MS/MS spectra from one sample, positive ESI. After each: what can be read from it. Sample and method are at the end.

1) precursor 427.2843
69.071	15	C5H9+
81.071	31	C6H9+
93.070	19	C7H9+
95.086	38	C7H11+
99.081	23	C6H11O+
105.070	18	C8H9+
107.086	24	C8H11+
109.102	32	C8H13+
113.096	18	C7H13O+
119.086	17	C9H11+
121.102	19	C9H13+
131.086	19	C10H11+
133.101	13	C10H13+
135.117	11	C10H15+
143.086	14	C11H11+
145.101	27	C11H13+
147.116	17	C11H15+
157.101	31	C12H13+
159.117	22	C12H15+
171.117	20	C13H15+
173.096	11	C12H13O+
173.133	12	C13H17+
183.117	11	C14H15+
185.132	15	C14H17+
195.117	18	C15H15+
197.133	15	C15H17+
209.133	12	C16H17+
211.149	13	C16H19+
237.164	12	C18H21+ (C9H18O4 lost)
251.179	18
283.205	14
363.269	16	C26H35O+ (CH2O2 + H2O lost)
381.279	37	C26H37O2+ (CH2O2 lost)
391.260	13
409.271	61
427.283	100	C27H39O4+ (precursor)
Interpretation: The ion is C27H39O4+. (p = 1.00). Retention time: 3.9 min.

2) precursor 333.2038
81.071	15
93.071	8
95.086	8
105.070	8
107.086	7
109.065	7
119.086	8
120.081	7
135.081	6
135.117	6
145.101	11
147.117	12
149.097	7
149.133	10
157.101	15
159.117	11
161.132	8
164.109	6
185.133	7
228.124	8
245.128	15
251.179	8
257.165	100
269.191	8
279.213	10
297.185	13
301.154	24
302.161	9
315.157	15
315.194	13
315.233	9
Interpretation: Ion formula probably C18H30NaO4+. The call may need more than this one scan. Retention time: 3.9 min.

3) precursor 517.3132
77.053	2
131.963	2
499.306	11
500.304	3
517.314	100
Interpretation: C28H46NaO7+; most likely C28H46O7 as [M+Na]+. No structure assigned. Retention time: 3.9 min.

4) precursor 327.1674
81.070	5	C6H9+
91.055	2	C7H7+
93.070	2	C7H9+
95.086	4	C7H11+
105.070	2	C8H9+
107.086	3	C8H11+
109.101	2	C8H13+
119.086	4	C9H11+
121.101	3	C9H13+
133.101	3	C10H13+ (C7H11N2NaO3 lost)
135.117	2	C10H15+ (C7H9N2NaO3 lost)
145.101	5	C11H13+ (C6H11N2NaO3 lost)
146.058	3	C7H9NNaO+ (C10H15NO2 lost)
147.065	3
147.117	4	C11H15+ (C6H9N2NaO3 lost)
157.101	3	C12H13+ (C5H11N2NaO3 lost)
159.117	4	C12H15+ (C5H9N2NaO3 lost)
161.132	3	C12H17+ (C5H7N2NaO3 lost)
171.117	4	C13H15+ (C4H9N2NaO3 lost)
173.132	2	C13H17+ (C4H7N2NaO3 lost)
175.147	2
185.132	4	C14H17+ (C3H7N2NaO3 lost)
187.110	3	C11H16NaO+ (C6H8N2O2 lost)
199.148	3	C15H19+ (C2H5N2NaO3 lost)
201.126	2	C12H18NaO+ (C5H6N2O2 lost)
202.084	48	C10H13NNaO2+ (C7H11NO lost)
203.089	3
215.143	2	C15H19O+ (C2H5N2NaO2 lost)
253.196	7
281.225	2
309.221	4
309.255	2
327.168	100	C17H24N2NaO3+ (precursor)
Interpretation: Ion formula probably C17H24N2NaO3+. A better scan would help confirm this. (p = 0.79). Retention time: 3.9 min.

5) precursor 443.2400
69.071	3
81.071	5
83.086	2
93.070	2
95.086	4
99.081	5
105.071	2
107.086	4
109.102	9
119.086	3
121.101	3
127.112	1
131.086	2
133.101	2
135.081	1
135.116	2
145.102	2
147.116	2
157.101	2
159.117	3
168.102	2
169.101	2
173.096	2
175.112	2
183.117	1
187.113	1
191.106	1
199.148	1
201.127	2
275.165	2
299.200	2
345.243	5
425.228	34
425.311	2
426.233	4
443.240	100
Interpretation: The ion is C24H36NaO6+. A better scan would help confirm this. Retention time: 3.9 min.

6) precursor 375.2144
56.972	5
81.071	14	C6H9+
83.086	6	C6H11+
93.071	10	C7H9+
95.086	14	C7H11+
100.853	5
105.070	10	C8H9+
107.086	9	C8H11+
119.086	7	C9H11+
121.100	7
126.092	7
131.086	10	C10H11+
133.101	9	C10H13+
137.096	6	C9H13O+
138.068	6
145.102	9	C11H13+
157.102	9	C12H13+
171.118	6
173.132	7
189.127	7	C13H17O+ (C7H15NaO4 lost)
197.133	8	C15H17+ (C5H15NaO5 lost)
200.151	6
229.160	7	C16H21O+ (C4H11NaO4 lost)
235.170	6	C15H23O2+ (C5H9NaO3 lost)
269.190	7
297.185	6	C20H25O2+ (H7NaO3 lost)
315.196	12	C20H27O3+ (H5NaO2 lost)
316.200	10
333.206	63	C20H29O4+ (H3NaO lost)
334.210	19
339.231	14
339.702	6
356.265	25
357.242	15
375.216	100	C20H32NaO5+ (precursor)
Interpretation: C20H32NaO5+; most likely C20H32O5 as [M+Na]+. No structure assigned. A better scan would help confirm this. (p = 0.85). Retention time: 3.9 min.
Possible structures for C20H32O5 [M+Na]+ (probability): Prostaglandin E2, CCCCCC(O)C=CC1C(O)CC(=O)C1CC=CCCCC(=O)O, p=11%; PGI2, CCCCCC(O)C=CC1C(O)CC2OC(=CCCCC(=O)O)CC21, p=9%; CC1=CC(=O)CC(C)(O)C2C(O)CC(C)(O)C2C(=O)C(C(C)C)CC1, p=4%; not listed, p=76%

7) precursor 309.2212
52.991	4
55.055	4	C4H7+
79.055	5	C6H7+
81.070	6	C6H9+
83.086	5	C6H11+
92.125	4
93.070	5	C7H9+
95.086	9	C7H11+
105.070	8	C8H9+
107.086	6	C8H11+
126.091	7
133.101	6	C10H13+ (C12H16O lost)
135.923	4
159.039	7
159.117	10	C12H15+ (C10H14O lost)
166.087	8
171.117	8	C13H15+ (C9H14O lost)
181.102	5	C14H13+ (C8H16O lost)
185.132	9	C14H17+ (C8H12O lost)
195.117	8	C15H15+ (C7H14O lost)
197.133	8	C15H17+ (C7H12O lost)
199.149	6	C15H19+ (C7H10O lost)
208.125	5	C16H16+•
211.149	7	C16H19+ (C6H10O lost)
212.151	4
217.106	7
235.147	8
245.099	6
251.179	14
253.196	7	C19H25+ (C3H4O lost)
263.179	6
281.226	14	C21H29+ (CO lost)
291.105	7
291.210	13	C22H27+ (H2O lost)
309.221	100	C22H29O+ (precursor)
Interpretation: Ion formula probably C22H29O+. (p = 0.84). Retention time: 4.0 min.

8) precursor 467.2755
67.055	9	C5H7+
69.071	7	C5H9+
71.086	6	C5H11+
81.071	4	C6H9+
95.086	9	C7H11+
107.086	6	C8H11+
109.102	13	C8H13+
119.086	5	C9H11+
121.040	26	C6H5N2O+
121.101	8	C9H13+
131.086	5	C10H11+
139.050	100	C6H7N2O2+
140.054	4
159.118	6	C12H15+
171.117	4	C13H15+
269.796	4
285.264	4
449.263	10
467.276	98	C24H39N2O7+ (precursor)
Interpretation: Ion formula probably C24H39N2O7+. A better scan would help confirm this. (p = 0.72). Retention time: 4.0 min.

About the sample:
Organism: Rattus norvegicus
Acquired on: Q Exactive
Study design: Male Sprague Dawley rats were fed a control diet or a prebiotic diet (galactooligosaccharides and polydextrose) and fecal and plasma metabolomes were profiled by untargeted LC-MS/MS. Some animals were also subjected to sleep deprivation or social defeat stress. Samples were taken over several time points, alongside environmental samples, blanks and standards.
Sleep: sleep deprivation
Treatment: control diet
Method: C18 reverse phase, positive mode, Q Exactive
Material: feces
Extract: methanol-water methanol-water (1:1)
Strain: Sprague Dawley
Latitude and longitude as deposited: 42.06 N, 87.67 W
Time: time point 4
Title: ONR Primary - Stool and Plasma
MassIVE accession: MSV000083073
